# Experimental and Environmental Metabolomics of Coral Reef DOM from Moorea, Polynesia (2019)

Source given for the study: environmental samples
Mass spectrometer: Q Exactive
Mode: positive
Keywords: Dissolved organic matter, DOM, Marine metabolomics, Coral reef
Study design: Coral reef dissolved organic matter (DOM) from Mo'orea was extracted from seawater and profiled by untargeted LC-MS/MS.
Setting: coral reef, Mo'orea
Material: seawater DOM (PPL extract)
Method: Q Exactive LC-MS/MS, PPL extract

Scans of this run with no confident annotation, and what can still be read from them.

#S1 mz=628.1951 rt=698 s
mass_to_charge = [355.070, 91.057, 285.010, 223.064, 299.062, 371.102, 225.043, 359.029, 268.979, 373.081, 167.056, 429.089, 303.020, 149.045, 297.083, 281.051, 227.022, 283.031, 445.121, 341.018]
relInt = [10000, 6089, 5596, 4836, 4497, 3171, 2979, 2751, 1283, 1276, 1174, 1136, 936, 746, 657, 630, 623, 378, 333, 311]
Reads as siloxane background ion. Estimated probability 0.95.

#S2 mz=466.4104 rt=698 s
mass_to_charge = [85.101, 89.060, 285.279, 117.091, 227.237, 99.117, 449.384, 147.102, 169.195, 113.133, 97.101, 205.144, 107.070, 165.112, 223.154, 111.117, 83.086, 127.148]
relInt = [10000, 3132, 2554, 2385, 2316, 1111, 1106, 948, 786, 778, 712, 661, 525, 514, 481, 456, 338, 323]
[M+NH4]+ of C25H52O6; a weak lead is CCCCCCCCCCCCOCC(C)OCC(C)OCC(C)OCCOCCO or something close to it. Estimated probability 0.52.
Candidates for C25H52O6 [M+NH4]+, with the chance of each: CCCCCCCCCCCCOCC(C)OCC(C)OCC(C)OCCOCCO (40%) | other (60%)
Fragment ions: m/z 449.384 C25H53O6+ | m/z 227.237 C15H31O+ | m/z 223.154 C10H23O5+ | m/z 205.144 C10H21O4+ | m/z 169.195 C12H25+ | m/z 165.112 C7H17O4+ | m/z 147.102 C7H15O3+ | m/z 117.091 C6H13O2+ | m/z 113.133 C8H17+ | m/z 111.117 C8H15+ | m/z 107.070 C4H11O3+ | m/z 99.117 C7H15+ | m/z 97.101 C7H13+ | m/z 85.101 C6H13+

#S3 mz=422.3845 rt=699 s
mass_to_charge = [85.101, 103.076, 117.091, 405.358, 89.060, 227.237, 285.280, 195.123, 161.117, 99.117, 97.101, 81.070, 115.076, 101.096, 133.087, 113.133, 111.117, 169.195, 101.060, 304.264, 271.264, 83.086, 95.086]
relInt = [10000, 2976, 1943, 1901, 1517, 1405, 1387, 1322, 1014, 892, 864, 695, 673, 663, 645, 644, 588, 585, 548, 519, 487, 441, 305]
[M+NH4]+ of C23H48O5; a weak lead is 2-[2-[2-(2-pentadecoxyethoxy)ethoxy]ethoxy]ethanol, CCCCCCCCCCCCCCCOCCOCCOCCOCCO or something close to it. Likely class: Organooxygen compounds. Estimated probability 0.51.
Candidates for C23H48O5 [M+NH4]+, with the chance of each: 2-[2-[2-(2-pentadecoxyethoxy)ethoxy]ethoxy]ethanol, CCCCCCCCCCCCCCCOCCOCCOCCOCCO (38%) | 1-[2-[2-[2-(2-ethoxyethoxy)ethoxy]ethoxy]ethoxy]tridecane, CCCCCCCCCCCCCOCCOCCOCCOCCOCC (4%) | CC(C)CCCC(C)CCCC(C)CCOCCOCCOCCOCCO (3%) | other (55%)
Fragment ions: m/z 405.358 C23H49O5+ | m/z 227.237 C15H31O+ | m/z 195.123 C8H19O5+ | m/z 169.195 C12H25+ | m/z 161.117 C8H17O3+ | m/z 117.091 C6H13O2+ | m/z 115.076 C6H11O2+ | m/z 113.133 C8H17+ | m/z 111.117 C8H15+ | m/z 103.076 C5H11O2+ | m/z 101.096 C6H13O+ | m/z 101.060 C5H9O2+ | m/z 99.117 C7H15+ | m/z 97.101 C7H13+ | m/z 85.101 C6H13+ | m/z 83.086 C6H11+ | m/z 81.070 C6H9+

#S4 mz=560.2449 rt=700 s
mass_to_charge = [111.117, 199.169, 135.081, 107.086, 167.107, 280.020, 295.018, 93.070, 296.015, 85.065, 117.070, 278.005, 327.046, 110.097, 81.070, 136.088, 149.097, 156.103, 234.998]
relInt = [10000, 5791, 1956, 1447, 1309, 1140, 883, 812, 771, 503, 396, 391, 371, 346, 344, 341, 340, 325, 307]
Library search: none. Ranked ion formulas (unconfirmed): C24H38N3O12+ (90% of fragment height). By mass alone: 167.107 C10H15O2+, 135.081 C9H11O+, 111.117 C8H15+, 107.086 C8H11+, 93.070 C7H9+, 85.065 C5H9O+.

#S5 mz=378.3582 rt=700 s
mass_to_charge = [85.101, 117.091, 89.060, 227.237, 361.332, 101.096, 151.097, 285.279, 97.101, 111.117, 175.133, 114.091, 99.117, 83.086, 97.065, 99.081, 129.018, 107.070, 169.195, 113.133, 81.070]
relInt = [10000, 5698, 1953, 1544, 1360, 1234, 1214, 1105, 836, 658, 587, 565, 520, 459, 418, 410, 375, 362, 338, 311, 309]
[M+NH4]+ of C21H44O4; a weak lead is 1-[1-(1-dodecoxypropan-2-yloxy)propan-2-yloxy]propan-2-ol, CCCCCCCCCCCCOCC(C)OCC(C)OCC(C)O or something close to it. Likely class: Organooxygen compounds. Estimated probability 0.55.
Candidates for C21H44O4 [M+NH4]+, with the chance of each: 1-[1-(1-dodecoxypropan-2-yloxy)propan-2-yloxy]propan-2-ol, CCCCCCCCCCCCOCC(C)OCC(C)OCC(C)O (55%) | 2-[2-(2-pentadecoxyethoxy)ethoxy]ethanol, CCCCCCCCCCCCCCCOCCOCCOCCO (5%) | 2-[2-(2-dodecoxypropoxy)propoxy]propan-1-ol, CCCCCCCCCCCCOC(C)COC(C)COC(C)CO (3%) | other (37%)
Fragment ions: m/z 361.332 C21H45O4+ | m/z 285.279 C18H37O2+ | m/z 175.133 C9H19O3+ | m/z 151.097 C6H15O4+ | m/z 117.091 C6H13O2+ | m/z 111.117 C8H15+ | m/z 101.096 C6H13O+ | m/z 99.117 C7H15+ | m/z 99.081 C6H11O+ | m/z 97.101 C7H13+ | m/z 97.065 C6H9O+ | m/z 85.101 C6H13+ | m/z 83.086 C6H11+

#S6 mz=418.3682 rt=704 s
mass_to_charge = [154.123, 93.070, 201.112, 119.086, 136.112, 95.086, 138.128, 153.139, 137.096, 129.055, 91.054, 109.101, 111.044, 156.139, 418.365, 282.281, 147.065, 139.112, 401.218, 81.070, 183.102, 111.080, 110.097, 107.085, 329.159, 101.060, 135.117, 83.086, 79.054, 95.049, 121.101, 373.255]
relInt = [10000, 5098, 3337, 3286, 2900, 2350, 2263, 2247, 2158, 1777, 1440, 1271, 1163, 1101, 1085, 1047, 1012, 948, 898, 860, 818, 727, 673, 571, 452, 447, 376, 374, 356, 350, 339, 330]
Best ion formula, uncertain: C27H48NO2+. Estimated probability 0.60.
Fragment ions: m/z 418.365 precursor | m/z 156.139 C9H18NO+ | m/z 154.123 C9H16NO+ | m/z 139.112 C9H15O+ | m/z 138.128 C9H16N+ | m/z 137.096 C9H13O+ | m/z 136.112 C9H14N+ | m/z 119.086 C9H11+ | m/z 111.080 C7H11O+ | m/z 111.044 C6H7O2+ | m/z 110.097 C7H12N+ | m/z 109.101 C8H13+ | m/z 107.085 C8H11+ | m/z 101.060 C5H9O2+ | m/z 95.086 C7H11+ | m/z 93.070 C7H9+ | m/z 91.054 C7H7+ | m/z 81.070 C6H9+

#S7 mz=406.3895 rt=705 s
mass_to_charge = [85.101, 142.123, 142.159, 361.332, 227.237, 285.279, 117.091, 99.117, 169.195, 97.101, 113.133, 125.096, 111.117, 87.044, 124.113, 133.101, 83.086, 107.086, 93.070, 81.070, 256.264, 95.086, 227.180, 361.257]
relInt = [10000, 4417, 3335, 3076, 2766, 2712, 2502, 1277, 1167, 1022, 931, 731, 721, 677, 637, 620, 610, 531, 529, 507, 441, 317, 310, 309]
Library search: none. No formula scored well. Losses from the precursor: C2H7N to 361.332. By mass alone: 169.195 C12H25+, 142.159 C9H20N+, 142.123 C8H16NO+, 133.101 C10H13+, 125.096 C8H13O+, 124.113 C8H14N+, 117.091 C6H13O2+, 113.133 C8H17+, 111.117 C8H15+, 107.086 C8H11+, 99.117 C7H15+, 97.101 C7H13+, 93.070 C7H9+, 87.044 C4H7O2+, 85.101 C6H13+, 83.086 C6H11+, 81.070 C6H9+.

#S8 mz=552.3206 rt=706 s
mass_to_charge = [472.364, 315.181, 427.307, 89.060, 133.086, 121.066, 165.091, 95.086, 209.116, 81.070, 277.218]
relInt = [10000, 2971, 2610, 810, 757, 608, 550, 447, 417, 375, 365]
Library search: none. No formula scored well. Losses from the precursor: SO3 to 472.364. By mass alone: 165.091 C10H13O2+, 133.086 C6H13O3+, 89.060 C4H9O2+.

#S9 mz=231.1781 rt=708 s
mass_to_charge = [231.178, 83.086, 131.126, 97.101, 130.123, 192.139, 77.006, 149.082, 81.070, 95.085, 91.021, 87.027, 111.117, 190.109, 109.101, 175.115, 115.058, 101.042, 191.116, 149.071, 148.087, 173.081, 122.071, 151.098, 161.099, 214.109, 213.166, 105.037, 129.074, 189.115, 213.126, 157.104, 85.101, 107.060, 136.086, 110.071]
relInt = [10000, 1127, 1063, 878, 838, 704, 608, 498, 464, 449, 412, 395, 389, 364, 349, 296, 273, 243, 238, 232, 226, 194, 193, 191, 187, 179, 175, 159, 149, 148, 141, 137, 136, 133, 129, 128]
Likely formula C13H26OS ([M+H]+, ion C13H27OS+). This scan alone may not settle the call. Estimated probability 0.90.
Fragment ions: m/z 231.178 precursor | m/z 175.115 C9H19OS+ | m/z 161.099 C8H17OS+ | m/z 157.104 C9H17S+ | m/z 129.074 C7H13S+ | m/z 115.058 C6H11S+ | m/z 111.117 C8H15+ | m/z 109.101 C8H13+ | m/z 105.037 C4H9OS+ | m/z 101.042 C5H9S+ | m/z 97.101 C7H13+ | m/z 95.085 C7H11+ | m/z 91.021 C3H7OS+ | m/z 87.027 C4H7S+ | m/z 85.101 C6H13+ | m/z 83.086 C6H11+ | m/z 81.070 C6H9+ | m/z 77.006 C2H5OS+

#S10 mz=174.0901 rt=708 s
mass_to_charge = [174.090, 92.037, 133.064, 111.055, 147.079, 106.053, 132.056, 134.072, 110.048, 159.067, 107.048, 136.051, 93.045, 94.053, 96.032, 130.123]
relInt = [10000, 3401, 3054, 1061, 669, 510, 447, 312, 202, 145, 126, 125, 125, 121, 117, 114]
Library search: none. No formula scored well. Losses from the precursor: HCN to 147.079. By mass alone: 134.072 C7H8N3+, 132.056 C7H6N3+.

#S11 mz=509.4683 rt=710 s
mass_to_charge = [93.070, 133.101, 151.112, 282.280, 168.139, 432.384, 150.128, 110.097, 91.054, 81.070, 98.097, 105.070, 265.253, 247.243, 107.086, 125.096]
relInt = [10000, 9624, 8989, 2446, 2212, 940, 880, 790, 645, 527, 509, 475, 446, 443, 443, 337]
Best ion formula, uncertain: C31H61N2O3+. This ion alone may not settle the call. Estimated probability 0.86.
Fragment ions: m/z 432.384 C28H50NO2+ | m/z 282.280 C18H36NO+ | m/z 265.253 C18H33O+ | m/z 247.243 C18H31+ | m/z 168.139 C10H18NO+ | m/z 151.112 C10H15O+ | m/z 150.128 C10H16N+ | m/z 133.101 C10H13+ | m/z 110.097 C7H12N+ | m/z 107.086 C8H11+ | m/z 105.070 C8H9+ | m/z 98.097 C6H12N+ | m/z 93.070 C7H9+ | m/z 91.054 C7H7+ | m/z 81.070 C6H9+

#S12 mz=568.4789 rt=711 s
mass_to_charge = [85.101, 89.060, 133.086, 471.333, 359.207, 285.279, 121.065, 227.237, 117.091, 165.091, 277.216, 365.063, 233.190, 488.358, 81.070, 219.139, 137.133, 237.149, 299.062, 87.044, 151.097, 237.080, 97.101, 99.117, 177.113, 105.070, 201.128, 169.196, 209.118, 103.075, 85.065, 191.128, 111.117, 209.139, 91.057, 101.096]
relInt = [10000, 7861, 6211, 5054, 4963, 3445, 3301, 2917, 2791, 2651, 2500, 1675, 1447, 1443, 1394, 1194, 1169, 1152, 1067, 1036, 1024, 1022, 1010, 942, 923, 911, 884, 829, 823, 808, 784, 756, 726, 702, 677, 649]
Likely formula C30H62O8 ([M+NH4]+, ion C30H66NO8+). Estimated probability 0.74.
Candidates for C30H62O8 [M+NH4]+, with the chance of each: CCCCCCCCCCCCCCCCOCCOCCOCCOCCOCCOCCOCCO (38%) | CCCCCCCCOCCOCCOCCOCCOCCOCCOCCOCCCCCCCC (4%) | other (58%)
Fragment ions: m/z 285.279 C18H37O2+ | m/z 277.216 C18H29O2+ | m/z 237.149 C14H21O3+ | m/z 233.190 C16H25O+ | m/z 227.237 C15H31O+ | m/z 219.139 C14H19O2+ | m/z 209.139 C9H21O5+ | m/z 209.118 C12H17O3+ | m/z 201.128 C14H17O+ | m/z 191.128 C9H19O4+ | m/z 169.196 C12H25+ | m/z 165.091 C10H13O2+ | m/z 151.097 C6H15O4+ | m/z 137.133 C10H17+ | m/z 121.065 C8H9O+ | m/z 117.091 C6H13O2+ | m/z 111.117 C8H15+ | m/z 105.070 C8H9+ | m/z 103.075 C5H11O2+ | m/z 101.096 C6H13O+ | m/z 99.117 C7H15+ | m/z 97.101 C7H13+ | m/z 87.044 C4H7O2+ | m/z 85.101 C6H13+ | m/z 85.065 C5H9O+ | m/z 81.070 C6H9+

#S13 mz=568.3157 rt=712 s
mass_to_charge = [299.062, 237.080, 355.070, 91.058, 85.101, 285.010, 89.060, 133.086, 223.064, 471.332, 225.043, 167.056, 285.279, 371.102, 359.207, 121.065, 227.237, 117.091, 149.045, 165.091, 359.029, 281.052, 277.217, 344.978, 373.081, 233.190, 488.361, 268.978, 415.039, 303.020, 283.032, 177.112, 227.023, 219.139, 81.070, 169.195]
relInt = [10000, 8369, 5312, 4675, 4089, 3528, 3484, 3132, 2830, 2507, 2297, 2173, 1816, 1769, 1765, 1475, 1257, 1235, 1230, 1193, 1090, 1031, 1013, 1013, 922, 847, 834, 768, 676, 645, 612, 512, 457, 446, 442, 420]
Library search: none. No formula scored well. By mass alone: 165.091 C10H13O2+, 133.086 C6H13O3+, 121.065 C8H9O+, 117.091 C6H13O2+, 89.060 C4H9O2+, 85.101 C6H13+.

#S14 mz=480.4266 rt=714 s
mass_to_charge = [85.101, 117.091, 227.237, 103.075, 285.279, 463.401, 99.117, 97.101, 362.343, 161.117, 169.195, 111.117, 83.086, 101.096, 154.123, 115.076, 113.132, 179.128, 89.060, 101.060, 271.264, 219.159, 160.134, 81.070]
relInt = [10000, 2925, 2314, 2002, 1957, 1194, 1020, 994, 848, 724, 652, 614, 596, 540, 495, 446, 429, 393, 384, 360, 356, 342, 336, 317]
Likely formula C26H54O6 ([M+NH4]+, ion C26H58NO6+). Estimated probability 0.89.
Candidates for C26H54O6 [M+NH4]+, with the chance of each: CCCCCCCCCCCCOCC(C)OCC(C)OCC(C)OCC(C)OCCO (in silico) (16%) | other (84%)
Fragment ions: m/z 227.237 C15H31O+ | m/z 169.195 C12H25+ | m/z 161.117 C8H17O3+ | m/z 154.123 C9H16NO+ | m/z 117.091 C6H13O2+ | m/z 115.076 C6H11O2+ | m/z 113.132 C8H17+ | m/z 111.117 C8H15+ | m/z 103.075 C5H11O2+ | m/z 101.096 C6H13O+ | m/z 99.117 C7H15+ | m/z 97.101 C7H13+ | m/z 85.101 C6H13+ | m/z 83.086 C6H11+

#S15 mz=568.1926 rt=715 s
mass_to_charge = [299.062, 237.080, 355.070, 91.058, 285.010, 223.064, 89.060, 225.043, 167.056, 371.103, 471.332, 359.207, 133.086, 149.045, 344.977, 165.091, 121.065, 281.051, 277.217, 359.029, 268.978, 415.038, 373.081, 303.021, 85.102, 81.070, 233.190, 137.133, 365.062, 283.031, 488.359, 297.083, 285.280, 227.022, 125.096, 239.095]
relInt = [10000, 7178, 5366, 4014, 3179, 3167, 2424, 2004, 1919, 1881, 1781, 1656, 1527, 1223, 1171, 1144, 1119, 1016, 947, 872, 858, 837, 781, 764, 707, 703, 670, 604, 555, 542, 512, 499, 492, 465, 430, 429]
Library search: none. No formula scored well. By mass alone: 167.056 C6H7N4O2+, 165.091 C10H13O2+, 149.045 C5H9O5+, 137.133 C10H17+, 133.086 C6H13O3+, 121.065 C8H9O+, 89.060 C4H9O2+, 85.102 C6H13+, 81.070 C6H9+.

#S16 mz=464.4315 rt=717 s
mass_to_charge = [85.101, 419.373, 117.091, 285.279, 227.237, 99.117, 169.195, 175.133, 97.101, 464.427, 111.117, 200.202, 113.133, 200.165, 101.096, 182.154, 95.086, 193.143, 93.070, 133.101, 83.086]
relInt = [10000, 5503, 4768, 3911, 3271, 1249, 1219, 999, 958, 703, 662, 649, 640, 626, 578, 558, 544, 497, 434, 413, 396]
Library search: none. No formula scored well. Losses from the precursor: C2H7N to 419.373. By mass alone: 169.195 C12H25+, 117.091 C6H13O2+, 113.133 C8H17+, 111.117 C8H15+, 101.096 C6H13O+, 99.117 C7H15+, 97.101 C7H13+, 95.086 C7H11+, 85.101 C6H13+.
